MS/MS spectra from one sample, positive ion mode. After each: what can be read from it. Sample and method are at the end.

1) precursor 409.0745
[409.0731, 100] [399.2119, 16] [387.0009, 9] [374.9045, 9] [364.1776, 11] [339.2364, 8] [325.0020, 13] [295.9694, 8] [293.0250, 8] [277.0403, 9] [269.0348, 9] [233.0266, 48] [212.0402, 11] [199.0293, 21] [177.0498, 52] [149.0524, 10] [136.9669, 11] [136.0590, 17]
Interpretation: The ion is C16H18NaO11+. This scan alone may not settle the call. It comes off at 86 s.

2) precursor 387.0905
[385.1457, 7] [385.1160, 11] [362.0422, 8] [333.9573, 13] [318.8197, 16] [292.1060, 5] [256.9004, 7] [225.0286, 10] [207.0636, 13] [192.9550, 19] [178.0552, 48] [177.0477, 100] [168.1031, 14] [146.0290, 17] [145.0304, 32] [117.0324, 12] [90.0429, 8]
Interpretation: Tentative composition C16H19O11+. Another ion of the same compound would help confirm this. Much of the strong signal is not assigned to this ion. It comes off at 89 s.

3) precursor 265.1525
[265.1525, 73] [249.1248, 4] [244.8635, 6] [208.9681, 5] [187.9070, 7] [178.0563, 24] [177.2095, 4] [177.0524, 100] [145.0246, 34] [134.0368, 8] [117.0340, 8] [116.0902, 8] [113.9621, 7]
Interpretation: The ion is C14H21N2O3+. This scan alone may not settle the call. Much of the strong signal is not assigned to this ion. It comes off at 91 s.

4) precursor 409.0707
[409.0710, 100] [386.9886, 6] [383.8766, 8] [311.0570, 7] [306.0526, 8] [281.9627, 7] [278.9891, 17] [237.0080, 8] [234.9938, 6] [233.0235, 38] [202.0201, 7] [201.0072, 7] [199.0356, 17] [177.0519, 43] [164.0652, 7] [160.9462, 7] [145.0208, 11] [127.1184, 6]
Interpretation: [M+Na]+ of C16H18O11, probably O-Feruloylgalactaric acid, COc1cc(C=CC(=O)OC(C(=O)O)C(O)C(O)C(O)C(=O)O)ccc1O. Class: Organooxygen compounds. This scan alone may not settle the call. It comes off at 92 s.
Ranked candidates for C16H18O11 [M+Na]+: O-Feruloylgalactaric acid, COc1cc(C=CC(=O)OC(C(=O)O)C(O)C(O)C(O)C(=O)O)ccc1O: 0.80; other: 0.20
Fragment ions: 177.0519 = C8H10NaO3+; 199.0356 = C10H8NaO3+; 409.0710 = precursor

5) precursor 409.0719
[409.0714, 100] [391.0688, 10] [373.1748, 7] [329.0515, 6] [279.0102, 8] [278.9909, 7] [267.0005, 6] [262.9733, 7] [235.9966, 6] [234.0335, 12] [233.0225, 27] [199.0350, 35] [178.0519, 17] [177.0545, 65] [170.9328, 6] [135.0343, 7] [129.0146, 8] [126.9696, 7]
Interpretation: [M+Na]+ of C16H18O11, probably O-Feruloylgalactaric acid, COc1cc(C=CC(=O)OC(C(=O)O)C(O)C(O)C(O)C(=O)O)ccc1O. Class: Organooxygen compounds. This scan alone may not settle the call. It comes off at 93 s.
Ranked candidates for C16H18O11 [M+Na]+: O-Feruloylgalactaric acid, COc1cc(C=CC(=O)OC(C(=O)O)C(O)C(O)C(O)C(=O)O)ccc1O: 0.80; other: 0.20
Fragment ions: 129.0146 = C3H6NaO4+; 177.0545 = C10H9O3+ feruloyl acylium; 199.0350 = C10H8NaO3+; 279.0102 = C10H8NaO8+; 329.0515 = C13H13O10+ loss of C3H5NaO; 409.0714 = precursor

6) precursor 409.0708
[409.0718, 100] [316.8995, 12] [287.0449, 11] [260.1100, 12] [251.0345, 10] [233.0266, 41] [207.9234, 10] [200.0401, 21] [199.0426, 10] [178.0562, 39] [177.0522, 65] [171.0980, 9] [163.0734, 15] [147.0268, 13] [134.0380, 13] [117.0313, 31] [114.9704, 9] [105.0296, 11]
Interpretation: [M+Na]+ of C16H18O11, probably O-Feruloylgalactaric acid, COc1cc(C=CC(=O)OC(C(=O)O)C(O)C(O)C(O)C(=O)O)ccc1O. Class: Organooxygen compounds. This scan alone may not settle the call. It comes off at 100 s.
Ranked candidates for C16H18O11 [M+Na]+: O-Feruloylgalactaric acid, COc1cc(C=CC(=O)OC(C(=O)O)C(O)C(O)C(O)C(=O)O)ccc1O: 0.79; other: 0.21
Fragment ions: 105.0296 = C5H6NaO+; 117.0313 = C6H6NaO+; 147.0268 = C3H8NaO5+; 163.0734 = C8H12NaO2+; 177.0522 = C8H10NaO3+; 199.0426 = C5H11O8+; 409.0718 = precursor

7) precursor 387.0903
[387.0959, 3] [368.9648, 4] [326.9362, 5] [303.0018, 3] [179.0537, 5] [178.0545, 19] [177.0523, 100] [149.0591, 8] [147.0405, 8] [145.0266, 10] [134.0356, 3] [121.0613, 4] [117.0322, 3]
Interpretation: The ion is C16H19O11+. Another ion of the same compound would help confirm this. Much of the strong signal is not assigned to this ion. It comes off at 101 s.

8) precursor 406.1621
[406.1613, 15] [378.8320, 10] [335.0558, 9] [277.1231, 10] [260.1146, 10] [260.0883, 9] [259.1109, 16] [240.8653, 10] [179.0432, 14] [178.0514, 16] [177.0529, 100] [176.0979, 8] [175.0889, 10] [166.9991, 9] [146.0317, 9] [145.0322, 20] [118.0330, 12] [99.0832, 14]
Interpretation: Tentative composition C24H24NO5+. This scan alone may not settle the call. It comes off at 102 s.
Fragment ions: 177.0529 = C10H9O3+; 259.1109 = C19H15O+; 277.1231 = C19H17O2+; 406.1613 = precursor

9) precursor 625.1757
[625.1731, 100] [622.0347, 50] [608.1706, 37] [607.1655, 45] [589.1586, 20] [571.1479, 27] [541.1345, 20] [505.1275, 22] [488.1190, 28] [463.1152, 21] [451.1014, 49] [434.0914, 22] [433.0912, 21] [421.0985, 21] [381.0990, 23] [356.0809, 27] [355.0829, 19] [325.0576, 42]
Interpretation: The ion is C28H33O16+. It comes off at 121 s.

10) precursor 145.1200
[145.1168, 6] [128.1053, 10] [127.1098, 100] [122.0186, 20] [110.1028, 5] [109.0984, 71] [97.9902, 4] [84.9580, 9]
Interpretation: Mass differences fit H2O to 127.1098, 2 H2O to 109.0984. No formula scored well. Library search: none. It comes off at 122 s.

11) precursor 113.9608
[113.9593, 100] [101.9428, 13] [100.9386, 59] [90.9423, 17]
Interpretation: Likely inorganic or metal-containing ion. It comes off at 131 s.

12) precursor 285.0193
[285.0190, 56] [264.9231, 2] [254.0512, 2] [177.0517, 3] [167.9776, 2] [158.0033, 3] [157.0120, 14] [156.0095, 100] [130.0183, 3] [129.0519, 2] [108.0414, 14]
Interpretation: Tentatively Sulfaclozine, Nc1ccc(S(=O)(=O)Nc2cncc(Cl)n2)cc1 (C10H9ClN4O2S, [M+H]+). Class: Benzene and substituted derivatives. This scan alone may not settle the call. It comes off at 138 s.
Ranked candidates for C10H9ClN4O2S [M+H]+: Sulfaclozine, Nc1ccc(S(=O)(=O)Nc2cncc(Cl)n2)cc1: 0.52; Sulfachloropyridazine, Nc1ccc(S(=O)(=O)Nc2ccc(Cl)nn2)cc1: 0.33; other: 0.15

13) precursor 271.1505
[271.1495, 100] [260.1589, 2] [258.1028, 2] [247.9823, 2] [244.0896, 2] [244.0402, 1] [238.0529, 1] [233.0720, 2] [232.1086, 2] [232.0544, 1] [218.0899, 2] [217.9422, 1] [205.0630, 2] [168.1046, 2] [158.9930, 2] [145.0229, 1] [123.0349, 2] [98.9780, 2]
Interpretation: Tentative composition C12H24NaO5+. Another ion of the same compound would help confirm this. It comes off at 141 s.

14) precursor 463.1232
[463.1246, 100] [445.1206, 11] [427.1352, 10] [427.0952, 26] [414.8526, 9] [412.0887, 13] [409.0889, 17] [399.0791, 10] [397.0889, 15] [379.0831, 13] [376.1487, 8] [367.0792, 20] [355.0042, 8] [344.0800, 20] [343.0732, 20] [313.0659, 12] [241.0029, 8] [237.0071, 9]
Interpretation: The ion is C22H23O11+. It comes off at 152 s.

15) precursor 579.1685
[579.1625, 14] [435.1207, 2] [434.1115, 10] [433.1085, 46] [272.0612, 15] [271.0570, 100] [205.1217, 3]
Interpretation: [M+H]+ of C27H30O14; a weak lead is Isorhoifolin, CC1OC(OCC2OC(Oc3cc(O)c4c(=O)cc(-c5ccc(O)cc5)oc4c3)C(O)C(O)C2O)C(O)C(O)C1O or something close to it. It comes off at 160 s.
Ranked candidates for C27H30O14 [M+H]+: Isorhoifolin, CC1OC(OCC2OC(Oc3cc(O)c4c(=O)cc(-c5ccc(O)cc5)oc4c3)C(O)C(O)C2O)C(O)C(O)C1O: 0.68; other: 0.32
Fragment ions: 271.0570 = C15H11O5+; 433.1085 = C21H21O10+; 579.1625 = precursor

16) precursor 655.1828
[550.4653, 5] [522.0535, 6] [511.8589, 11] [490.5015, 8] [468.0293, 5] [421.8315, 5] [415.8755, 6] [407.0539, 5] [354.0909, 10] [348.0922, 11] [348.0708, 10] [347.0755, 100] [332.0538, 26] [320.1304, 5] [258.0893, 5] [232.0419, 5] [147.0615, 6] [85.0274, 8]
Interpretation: Tentative composition C29H35O17+. Class: Flavonoids. It comes off at 163 s.
Fragment ions: 85.0274 = C4H5O2+; 347.0755 = C17H15O8+

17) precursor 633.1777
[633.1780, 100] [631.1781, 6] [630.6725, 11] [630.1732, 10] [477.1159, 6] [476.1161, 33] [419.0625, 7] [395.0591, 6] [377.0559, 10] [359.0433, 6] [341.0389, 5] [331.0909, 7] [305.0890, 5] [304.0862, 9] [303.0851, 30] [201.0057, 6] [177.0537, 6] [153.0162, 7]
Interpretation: Likely COc1cc(C2CC(=O)c3c(O)cc(OC4OC(CO)C(O)C(O)C4OC4OC(C)C(O)C(O)C4O)cc3O2)ccc1O or a close isomer (C28H34O15, [M+Na]+). It comes off at 166 s.
Ranked candidates for C28H34O15 [M+Na]+: Hesperidin, COc1ccc(C2CC(=O)c3c(O)cc(OC4OC(COC5OC(C)C(O)C(O)C5O)C(O)C(O)C4O)cc3O2)cc1O: 0.30; Neohesperidin, COc1ccc(C2CC(=O)c3c(O)cc(OC4OC(CO)C(O)C(O)C4OC4OC(C)C(O)C(O)C4O)cc3O2)cc1O: 0.09; Clematin, COc1cc(C2CC(=O)c3c(O)cc(OC4OC(COC5OC(C)C(O)C(O)C5O)C(O)C(O)C4O)cc3O2)ccc1O: 0.07; COc1cc(C2CC(=O)c3c(O)cc(OC4OC(CO)C(O)C(O)C4OC4OC(C)C(O)C(O)C4O)cc3O2)ccc1O: 0.05; COc1ccc(C=CC(=O)c2c(O)cc(OC3OC(CO)C(O)C(O)C3OC3OC(C)C(O)C(O)C3O)cc2O)cc1O: 0.04; other: 0.45
Fragment ions: 153.0162 = C5H6NaO4+; 177.0537 = C10H9O3+; 331.0909 = C19H16NaO4+; 419.0625 = C19H15O11+; 477.1159 = C26H21O9+; 633.1780 = precursor

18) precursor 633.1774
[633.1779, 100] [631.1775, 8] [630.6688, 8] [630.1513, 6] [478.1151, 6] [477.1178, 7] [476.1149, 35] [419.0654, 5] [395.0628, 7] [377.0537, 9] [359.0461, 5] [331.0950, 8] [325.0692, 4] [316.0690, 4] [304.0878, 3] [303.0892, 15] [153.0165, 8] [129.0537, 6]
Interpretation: Tentative composition C28H34NaO15+. It comes off at 168 s.
Ranked candidates for C28H34O15 [M+Na]+: Hesperidin, COc1ccc(C2CC(=O)c3c(O)cc(OC4OC(COC5OC(C)C(O)C(O)C5O)C(O)C(O)C4O)cc3O2)cc1O: 0.07; COc1ccc(C2CC(=O)c3c(O)ccc(OC4OC(COC5OC(C)C(O)C(O)C5O)C(O)C(O)C4O)c3O2)cc1O: 0.03; other: 0.90
Fragment ions: 129.0537 = C6H9O3+; 303.0892 = C9H19O11+; 359.0461 = C10H15O14+; 395.0628 = C17H15O11+; 633.1779 = precursor

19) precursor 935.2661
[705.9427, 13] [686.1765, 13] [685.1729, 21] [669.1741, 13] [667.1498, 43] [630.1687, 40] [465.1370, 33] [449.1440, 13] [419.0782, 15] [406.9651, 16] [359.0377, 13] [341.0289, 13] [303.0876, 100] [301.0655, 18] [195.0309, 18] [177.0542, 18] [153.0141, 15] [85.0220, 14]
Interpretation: Tentative composition C39H51O26+. It comes off at 168 s.
Ranked candidates for C39H50O26 [M+H]+: CC1OC(OCC2OC(Oc3c(-c4ccc(O)c(O)c4)oc4cc(O)cc(O)c4c3=O)C(OC3OC(CO)C(O)C(O)C3OC3OC(CO)C(O)C(O)C3O)C(O)C2O)C(O)C(O)C1O: 0.05; Quercetin 3-sophorotrioside 7-rhamnoside, CC1OC(Oc2cc(O)c3c(=O)c(OC4OC(CO)C(O)C(O)C4OC4OC(CO)C(O)C(O)C4OC4OC(CO)C(O)C(O)C4O)c(-c4ccc(O)c(O)c4)oc3c2)C(O)C(O)C1O: 0.04; CC1OC(OCC2OC(OC3C(OC4C(Oc5c(-c6ccc(O)c(O)c6)oc6cc(O)cc(O)c6c5=O)OC(CO)C(O)C4O)OC(CO)C(O)C3O)C(O)C(O)C2O)C(O)C(O)C1O: 0.04; CC1OC(OCC2OC(Oc3c(-c4ccc(O)c(O)c4)oc4cc(OC5OC(CO)C(O)C(O)C5OC5OC(CO)C(O)C(O)C5O)cc(O)c4c3=O)C(O)C(O)C2O)C(O)C(O)C1O: 0.04; other: 0.83
Fragment ions: 177.0542 = C10H9O3+; 303.0876 = C16H15O6+; 341.0289 = C17H9O8+; 359.0377 = C17H11O9+; 449.1440 = C22H25O10+; 465.1370 = C22H25O11+; 669.1741 = C22H37O23+

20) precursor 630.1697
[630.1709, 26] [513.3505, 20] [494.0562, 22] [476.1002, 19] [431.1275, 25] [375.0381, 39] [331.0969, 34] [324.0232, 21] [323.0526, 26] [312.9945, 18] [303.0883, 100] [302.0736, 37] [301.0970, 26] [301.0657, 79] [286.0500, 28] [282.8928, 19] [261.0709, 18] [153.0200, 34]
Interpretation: Formula candidates: C26H32NO17+ (score 0.14, explains 92%). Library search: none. It comes off at 169 s.

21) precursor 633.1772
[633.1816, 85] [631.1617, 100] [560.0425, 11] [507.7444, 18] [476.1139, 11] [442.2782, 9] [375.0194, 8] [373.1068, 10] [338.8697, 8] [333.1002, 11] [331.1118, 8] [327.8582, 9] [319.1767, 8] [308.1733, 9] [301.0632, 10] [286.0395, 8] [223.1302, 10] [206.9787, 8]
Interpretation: The ion is C28H34NaO15+. This scan alone may not settle the call. It comes off at 170 s.

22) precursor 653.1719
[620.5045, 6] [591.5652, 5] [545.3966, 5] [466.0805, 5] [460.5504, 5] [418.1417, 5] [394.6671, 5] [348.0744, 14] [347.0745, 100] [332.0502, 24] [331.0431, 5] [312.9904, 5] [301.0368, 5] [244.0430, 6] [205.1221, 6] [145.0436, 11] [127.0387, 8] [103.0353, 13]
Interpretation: Likely formula C29H32O17 ([M+H]+, ion C29H33O17+). Class: Flavonoids. It comes off at 177 s.
Fragment ions: 127.0387 = C6H7O3+; 205.1221 = C13H17O2+; 301.0368 = C8H13O12+; 331.0431 = C16H11O8+; 347.0745 = C17H15O8+

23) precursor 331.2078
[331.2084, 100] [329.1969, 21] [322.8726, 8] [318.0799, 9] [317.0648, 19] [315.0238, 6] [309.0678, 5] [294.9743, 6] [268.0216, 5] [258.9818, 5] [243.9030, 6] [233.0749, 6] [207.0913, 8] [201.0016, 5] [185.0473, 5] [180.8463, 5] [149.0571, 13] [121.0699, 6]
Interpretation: Tentative composition C15H32NaO6+. Another ion of the same compound would help confirm this. It comes off at 180 s.

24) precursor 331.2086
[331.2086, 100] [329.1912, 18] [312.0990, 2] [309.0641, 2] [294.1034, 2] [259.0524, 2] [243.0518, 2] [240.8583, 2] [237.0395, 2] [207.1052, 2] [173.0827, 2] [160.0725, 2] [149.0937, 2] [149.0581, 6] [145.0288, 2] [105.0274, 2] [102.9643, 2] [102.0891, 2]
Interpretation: The ion is C15H32NaO6+. Another ion of the same compound would help confirm this. It comes off at 181 s.

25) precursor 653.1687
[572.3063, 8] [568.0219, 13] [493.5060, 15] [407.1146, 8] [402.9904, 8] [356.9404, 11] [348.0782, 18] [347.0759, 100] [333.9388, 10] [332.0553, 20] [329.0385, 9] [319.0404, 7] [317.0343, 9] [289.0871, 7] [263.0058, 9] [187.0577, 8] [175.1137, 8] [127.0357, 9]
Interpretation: Tentative composition C29H33O17+. It comes off at 182 s.
Fragment ions: 289.0871 = C19H13O3+; 317.0343 = C8H13O13+; 347.0759 = C17H15O8+

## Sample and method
Organism: Citrus sinensis
Instrument: maXis 4G
Preparation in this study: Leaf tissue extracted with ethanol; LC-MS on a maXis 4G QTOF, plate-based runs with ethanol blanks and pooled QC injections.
Material: leaf
Strain: Valencia orange
Extract: ethanol
Title: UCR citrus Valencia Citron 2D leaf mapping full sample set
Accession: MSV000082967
